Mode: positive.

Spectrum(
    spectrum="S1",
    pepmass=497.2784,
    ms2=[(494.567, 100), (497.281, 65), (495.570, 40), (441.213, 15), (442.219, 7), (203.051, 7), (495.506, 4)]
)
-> The ion is C28H43NaO4P+. This ion alone may not settle the call. Much of the strong signal is not assigned to this ion. Observed at 500 s.

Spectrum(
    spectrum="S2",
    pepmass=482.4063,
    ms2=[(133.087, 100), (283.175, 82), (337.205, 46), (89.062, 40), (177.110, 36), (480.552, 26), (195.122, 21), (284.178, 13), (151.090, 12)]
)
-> C25H56NO7+; most likely C25H52O7 as [M+NH4]+. No structure assigned. Likely class: Organooxygen compounds. This scan alone may not settle the call. Estimated probability 0.84. Observed at 488 s.
Chance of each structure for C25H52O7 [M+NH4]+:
CCCCCCCCCCCCCOCCOCCOCCOCCOCCOCCO 0.22
CCCCCCCCCCCC(C)OCCOCCOCCOCCOCCOCCO (in silico) 0.06
none of these 0.72
Fragment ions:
195.122 C8H19O5+
283.175 C12H27O7+ (C13H29N lost)

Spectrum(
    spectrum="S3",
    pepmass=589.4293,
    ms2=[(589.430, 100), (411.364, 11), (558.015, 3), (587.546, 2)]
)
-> The ion is C30H62NaO9+. This ion alone may not settle the call. Observed at 509 s.

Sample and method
Source given for the study: food metagenome
Mass spectrometer: maXis
Preparation in this study: Global FoodOmics ethanol extraction; C18 reversed-phase UHPLC; Bruker maXis Impact QTOF, positive polarity data-dependent LC-MS/MS.
Sample metadata: method: C18 RP-UHPLC, positive mode, Bruker maXis Impact; setting: food; food type: Cabbage_green_raw; material: cabbage; extract: ethanol
Data set: GFOP - Food subset - Ion Identity Networking
MassIVE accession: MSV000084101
